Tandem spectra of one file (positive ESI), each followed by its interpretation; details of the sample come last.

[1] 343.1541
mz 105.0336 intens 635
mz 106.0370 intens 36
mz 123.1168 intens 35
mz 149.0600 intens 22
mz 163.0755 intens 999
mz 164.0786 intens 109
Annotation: [M+H]+ of C20H22O5; best candidate, uncertain: Di(propylene glycol) dibenzoate, CC(COCC(C)OC(=O)c1ccccc1)OC(=O)c1ccccc1. Confidence 0.61. Retention time: 153 s.
Peak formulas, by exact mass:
- 163.0755 = C10H11O2+ (C10H12O3 lost)
- 105.0336 = C7H5O+
Possible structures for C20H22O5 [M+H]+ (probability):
- Di(propylene glycol) dibenzoate, CC(COCC(C)OC(=O)c1ccccc1)OC(=O)c1ccccc1 (0.61)
- 2-(2-benzoyloxypropoxy)propyl benzoate, CC(COC(=O)c1ccccc1)OCC(C)OC(=O)c1ccccc1 (0.11)
- 3-(3-benzoyloxypropoxy)propyl benzoate, O=C(OCCCOCCCOC(=O)c1ccccc1)c1ccccc1 (0.10)
- 2-(1-benzoyloxypropan-2-yloxy)propyl benzoate, CC(COC(=O)c1ccccc1)OC(C)COC(=O)c1ccccc1 (0.09)
- something else (0.09)

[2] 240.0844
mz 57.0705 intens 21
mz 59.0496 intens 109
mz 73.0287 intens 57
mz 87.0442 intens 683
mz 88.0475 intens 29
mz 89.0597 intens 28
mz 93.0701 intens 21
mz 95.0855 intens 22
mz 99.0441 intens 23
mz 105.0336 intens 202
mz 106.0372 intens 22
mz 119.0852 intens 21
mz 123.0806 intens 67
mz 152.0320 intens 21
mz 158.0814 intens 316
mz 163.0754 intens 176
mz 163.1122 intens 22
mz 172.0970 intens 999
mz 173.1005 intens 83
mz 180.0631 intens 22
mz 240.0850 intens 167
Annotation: C9H15NNaO5+; most likely C9H15NO5 as [M+Na]+. No structure assigned. Another ion of the same compound would help confirm this. Confidence 0.73. Retention time: 152 s.
Peak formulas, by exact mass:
- 240.0850 = precursor
- 172.0970 = C8H14NO3+ (CHNaO2 lost)
- 158.0814 = C7H12NO3+ (C2H3NaO2 lost)
- 123.0806 = C8H11O+ (CH4NNaO4 lost)
- 105.0336 = C7H5O+ (C2H10NNaO4 lost)
- 87.0442 = C4H7O2+ (C5H8NNaO3 lost)
- 73.0287 = C3H5O2+ (C6H10NNaO3 lost)
- 59.0496 = C3H7O+ (C6H8NNaO4 lost)

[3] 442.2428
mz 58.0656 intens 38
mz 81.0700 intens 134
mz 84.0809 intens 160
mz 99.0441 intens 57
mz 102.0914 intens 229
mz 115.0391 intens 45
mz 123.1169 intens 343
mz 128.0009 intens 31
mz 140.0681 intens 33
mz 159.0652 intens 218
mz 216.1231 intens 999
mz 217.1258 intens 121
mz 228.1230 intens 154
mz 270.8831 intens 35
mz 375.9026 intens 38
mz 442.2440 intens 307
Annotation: By mass alone: 123.1169 C9H15+, 84.0809 C5H10N+, 81.0700 C6H9+. Retention time: 147 s.

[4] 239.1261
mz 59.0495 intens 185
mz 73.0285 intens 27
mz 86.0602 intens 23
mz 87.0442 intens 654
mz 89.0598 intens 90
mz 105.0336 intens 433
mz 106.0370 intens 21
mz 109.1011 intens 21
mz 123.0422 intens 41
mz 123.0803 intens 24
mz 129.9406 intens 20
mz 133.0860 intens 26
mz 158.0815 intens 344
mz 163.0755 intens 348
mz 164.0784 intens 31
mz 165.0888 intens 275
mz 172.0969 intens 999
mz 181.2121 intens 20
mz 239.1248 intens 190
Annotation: C13H19O4+; most likely C13H18O4 as [M+H]+. No structure assigned. Class: Benzene and substituted derivatives. Confidence 0.84. Retention time: 140 s.
Peak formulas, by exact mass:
- 163.0755 = C10H11O2+ (C3H8O2 lost)
- 105.0336 = C7H5O+ (C6H14O3 lost)
- 89.0598 = C4H9O2+ (C9H10O2 lost)
- 87.0442 = C4H7O2+ (C9H12O2 lost)
- 59.0495 = C3H7O+ (C10H12O3 lost)

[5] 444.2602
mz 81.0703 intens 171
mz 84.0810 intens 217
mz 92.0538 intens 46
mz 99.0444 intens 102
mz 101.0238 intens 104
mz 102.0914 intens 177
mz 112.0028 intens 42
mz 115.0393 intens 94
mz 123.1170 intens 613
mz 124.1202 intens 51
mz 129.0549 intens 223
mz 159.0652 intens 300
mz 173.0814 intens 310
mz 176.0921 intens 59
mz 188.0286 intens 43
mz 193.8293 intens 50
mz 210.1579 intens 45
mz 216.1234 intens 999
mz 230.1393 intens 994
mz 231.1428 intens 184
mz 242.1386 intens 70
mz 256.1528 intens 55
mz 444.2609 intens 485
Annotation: Ion formula probably C22H38NO8+. Confidence 0.69. Retention time: 142 s.
Peak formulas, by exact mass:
- 444.2609 = precursor
- 256.1528 = C13H22NO4+ (C9H16O4 lost)
- 242.1386 = C12H20NO4+
- 230.1393 = C11H20NO4+
- 216.1234 = C10H18NO4+
- 176.0921 = C7H14NO4+
- 173.0814 = C8H13O4+
- 159.0652 = C7H11O4+
- 129.0549 = C6H9O3+
- 123.1170 = C9H15+
- 115.0393 = C5H7O3+
- 112.0028 = C4H2NO3+
- 102.0914 = C5H12NO+
- 101.0238 = C4H5O3+
- 99.0444 = C5H7O2+
- 84.0810 = C5H10N+
- 81.0703 = C6H9+
Possible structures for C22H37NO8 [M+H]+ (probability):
- CCOC(=O)CCC(=O)OCCN1C(C)(C)CC(OC(=O)CCC(=O)OC)CC1(C)C (in silico) (0.12)
- something else (0.88)

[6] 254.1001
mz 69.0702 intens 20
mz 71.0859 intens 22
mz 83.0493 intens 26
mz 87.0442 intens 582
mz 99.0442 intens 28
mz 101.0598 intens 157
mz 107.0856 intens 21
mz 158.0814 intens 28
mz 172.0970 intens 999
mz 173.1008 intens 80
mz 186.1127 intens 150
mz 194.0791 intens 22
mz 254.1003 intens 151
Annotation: [M+Na]+ of C10H17NO5; best candidate, uncertain: 2-[acetyl(2-acetyloxyethyl)amino]ethyl acetate, CC(=O)OCCN(CCOC(C)=O)C(C)=O. Confidence 0.64. Retention time: 158 s.
Peak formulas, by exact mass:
- 254.1003 = precursor
- 186.1127 = C9H16NO3+ (CHNaO2 lost)
- 172.0970 = C8H14NO3+ (C2H3NaO2 lost)
- 101.0598 = C5H9O2+ (C5H8NNaO3 lost)
- 87.0442 = C4H7O2+ (C6H10NNaO3 lost)
Possible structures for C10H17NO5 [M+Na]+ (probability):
- 2-[acetyl(2-acetyloxyethyl)amino]ethyl acetate, CC(=O)OCCN(CCOC(C)=O)C(C)=O (0.64)
- something else (0.36)

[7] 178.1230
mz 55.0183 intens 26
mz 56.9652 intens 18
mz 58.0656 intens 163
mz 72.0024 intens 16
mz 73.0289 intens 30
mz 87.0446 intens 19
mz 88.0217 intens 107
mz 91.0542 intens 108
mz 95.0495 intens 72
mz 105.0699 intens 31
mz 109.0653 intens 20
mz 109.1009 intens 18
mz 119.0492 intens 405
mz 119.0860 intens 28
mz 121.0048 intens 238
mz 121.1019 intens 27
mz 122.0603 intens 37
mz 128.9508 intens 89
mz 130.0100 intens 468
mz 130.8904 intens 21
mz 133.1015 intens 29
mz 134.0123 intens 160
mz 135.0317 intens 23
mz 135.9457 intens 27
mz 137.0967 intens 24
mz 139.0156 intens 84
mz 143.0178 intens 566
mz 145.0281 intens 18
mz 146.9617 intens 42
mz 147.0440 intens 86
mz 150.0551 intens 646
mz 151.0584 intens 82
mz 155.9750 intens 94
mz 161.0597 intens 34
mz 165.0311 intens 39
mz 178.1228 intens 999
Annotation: Ion formula probably C11H16NO+. Much of the strong signal is not assigned to this ion. Retention time: 156 s.

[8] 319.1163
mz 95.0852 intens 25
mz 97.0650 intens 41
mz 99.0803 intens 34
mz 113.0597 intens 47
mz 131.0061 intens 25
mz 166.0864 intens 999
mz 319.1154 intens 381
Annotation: Ion formula probably C15H20NaO6+. Another ion of the same compound would help confirm this. Much of the strong signal is not assigned to this ion. Retention time: 146 s.

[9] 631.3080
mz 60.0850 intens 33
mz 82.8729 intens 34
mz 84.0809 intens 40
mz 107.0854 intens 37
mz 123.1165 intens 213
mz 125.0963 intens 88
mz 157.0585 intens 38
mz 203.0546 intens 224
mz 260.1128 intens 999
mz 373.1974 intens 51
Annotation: Ion formula probably C38H45O8+. What was isolated is the M+2 isotope of that ion. Retention time: 154 s.

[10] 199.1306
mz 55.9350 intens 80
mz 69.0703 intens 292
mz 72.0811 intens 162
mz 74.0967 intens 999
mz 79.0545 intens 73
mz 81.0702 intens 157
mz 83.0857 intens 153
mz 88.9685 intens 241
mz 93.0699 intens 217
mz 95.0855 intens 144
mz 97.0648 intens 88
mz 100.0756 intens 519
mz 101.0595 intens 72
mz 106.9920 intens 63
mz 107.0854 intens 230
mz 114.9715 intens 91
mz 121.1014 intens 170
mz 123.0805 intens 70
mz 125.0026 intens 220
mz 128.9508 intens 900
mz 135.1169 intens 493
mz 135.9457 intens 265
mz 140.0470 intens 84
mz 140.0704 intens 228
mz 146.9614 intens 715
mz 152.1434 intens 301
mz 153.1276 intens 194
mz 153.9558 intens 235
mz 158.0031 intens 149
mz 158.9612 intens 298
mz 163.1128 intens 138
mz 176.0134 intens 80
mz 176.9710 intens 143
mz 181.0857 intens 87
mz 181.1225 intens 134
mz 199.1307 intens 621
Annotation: By mass alone: 74.0967 C4H12N+. Retention time: 144 s.

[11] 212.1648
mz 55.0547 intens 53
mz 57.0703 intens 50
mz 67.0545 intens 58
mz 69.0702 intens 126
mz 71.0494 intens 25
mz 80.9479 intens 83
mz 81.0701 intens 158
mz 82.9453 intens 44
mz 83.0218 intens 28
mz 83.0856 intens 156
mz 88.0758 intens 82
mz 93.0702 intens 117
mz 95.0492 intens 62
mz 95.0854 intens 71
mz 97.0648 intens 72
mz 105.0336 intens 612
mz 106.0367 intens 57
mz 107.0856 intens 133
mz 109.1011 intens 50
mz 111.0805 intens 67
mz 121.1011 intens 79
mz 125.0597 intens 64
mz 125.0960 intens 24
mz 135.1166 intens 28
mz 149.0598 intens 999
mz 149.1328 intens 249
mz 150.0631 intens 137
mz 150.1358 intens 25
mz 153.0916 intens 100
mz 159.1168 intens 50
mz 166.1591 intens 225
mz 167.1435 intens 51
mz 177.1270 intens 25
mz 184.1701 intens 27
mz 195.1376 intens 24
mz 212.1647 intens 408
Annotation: Ion formula C12H22NO2+; adduct and structure open. Confidence 0.99. Retention time: 159 s.
Peak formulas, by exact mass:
- 212.1647 = precursor
- 167.1435 = C11H19O+ (CH3NO lost)
- 166.1591 = C11H20N+ (CH2O2 lost)
- 159.1168 = C12H15+ (2 H2O + NH3 lost)
- 153.0916 = C9H13O2+ (C3H9N lost)
- 149.1328 = C11H17+ (CH5NO2 lost)
- 125.0597 = C7H9O2+ (C5H13N lost)
- 121.1011 = C9H13+ (C3H9NO2 lost)
- 111.0805 = C7H11O+ (C5H11NO lost)
- 109.1011 = C8H13+ (C4H9NO2 lost)
- 107.0856 = C8H11+ (C4H11NO2 lost)
- 105.0336 = C7H5O+ (C5H17NO lost)
- 97.0648 = C6H9O+ (C6H13NO lost)
- 95.0854 = C7H11+ (C5H11NO2 lost)
- 95.0492 = C6H7O+ (C6H15NO lost)
- 93.0702 = C7H9+ (C5H13NO2 lost)
- 88.0758 = C4H10NO+ (C8H12O lost)
- 83.0856 = C6H11+ (C6H11NO2 lost)
- 81.0701 = C6H9+ (C6H13NO2 lost)
- 69.0702 = C5H9+ (C7H13NO2 lost)
- 67.0545 = C5H7+ (C7H15NO2 lost)
- 57.0703 = C4H9+ (C8H13NO2 lost)
- 55.0547 = C4H7+ (C8H15NO2 lost)

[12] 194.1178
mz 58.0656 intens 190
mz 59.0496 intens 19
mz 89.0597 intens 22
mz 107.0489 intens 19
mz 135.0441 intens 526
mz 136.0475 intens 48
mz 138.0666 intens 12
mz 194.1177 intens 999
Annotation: [M]+ of C11H16NO2; a weak lead is (4-carboxyphenyl)methyl-trimethylazanium, C[N+](C)(C)Cc1ccc(C(=O)O)cc1 or something close to it. Confidence 0.52. Retention time: 157 s.
Peak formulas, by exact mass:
- 194.1177 = precursor
- 135.0441 = C8H7O2+ (C3H9N lost)
- 58.0656 = C3H8N+ (C8H8O2 lost)
Possible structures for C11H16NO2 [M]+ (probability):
- (4-carboxyphenyl)methyl-trimethylazanium, C[N+](C)(C)Cc1ccc(C(=O)O)cc1 (0.40)
- (3-carboxyphenyl)methyl-trimethylazanium, C[N+](C)(C)Cc1cccc(C(=O)O)c1 (0.06)
- something else (0.54)

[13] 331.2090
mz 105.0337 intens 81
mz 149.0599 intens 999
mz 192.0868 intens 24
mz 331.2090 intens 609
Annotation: Ion formula C15H32NaO6+; adduct and structure open. Another ion of the same compound would help confirm this. Retention time: 144 s.

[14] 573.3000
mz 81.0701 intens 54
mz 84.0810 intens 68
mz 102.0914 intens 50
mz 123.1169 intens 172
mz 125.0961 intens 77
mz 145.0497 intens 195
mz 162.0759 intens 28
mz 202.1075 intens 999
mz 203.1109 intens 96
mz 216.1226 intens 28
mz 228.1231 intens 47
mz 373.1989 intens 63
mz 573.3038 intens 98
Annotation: Ion formula probably C23H41N8O9+. The call may need more than this one scan. Confidence 0.69. Retention time: 150 s.
Peak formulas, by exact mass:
- 573.3038 = precursor
- 125.0961 = C8H13O+
- 123.1169 = C9H15+
- 102.0914 = C5H12NO+
- 84.0810 = C5H10N+
- 81.0701 = C6H9+

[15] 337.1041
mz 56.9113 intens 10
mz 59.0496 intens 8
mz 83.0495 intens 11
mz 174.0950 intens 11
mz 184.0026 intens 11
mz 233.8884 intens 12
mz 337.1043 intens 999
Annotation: Ion formula C18H18NaO5+; adduct and structure open. This scan alone may not settle the call. Retention time: 149 s.

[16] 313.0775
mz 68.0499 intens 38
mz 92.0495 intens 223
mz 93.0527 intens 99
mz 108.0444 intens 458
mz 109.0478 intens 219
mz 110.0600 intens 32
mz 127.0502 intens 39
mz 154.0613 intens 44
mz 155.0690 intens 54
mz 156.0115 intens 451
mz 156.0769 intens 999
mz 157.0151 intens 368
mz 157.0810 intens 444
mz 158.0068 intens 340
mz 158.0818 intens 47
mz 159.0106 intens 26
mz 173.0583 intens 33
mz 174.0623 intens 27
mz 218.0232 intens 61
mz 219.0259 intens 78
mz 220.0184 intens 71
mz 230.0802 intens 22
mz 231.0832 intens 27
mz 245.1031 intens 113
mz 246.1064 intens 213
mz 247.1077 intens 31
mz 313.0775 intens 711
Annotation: By mass alone: 92.0495 C6H6N+. Retention time: 150 s.

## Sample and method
Acquired on: Q Exactive
Study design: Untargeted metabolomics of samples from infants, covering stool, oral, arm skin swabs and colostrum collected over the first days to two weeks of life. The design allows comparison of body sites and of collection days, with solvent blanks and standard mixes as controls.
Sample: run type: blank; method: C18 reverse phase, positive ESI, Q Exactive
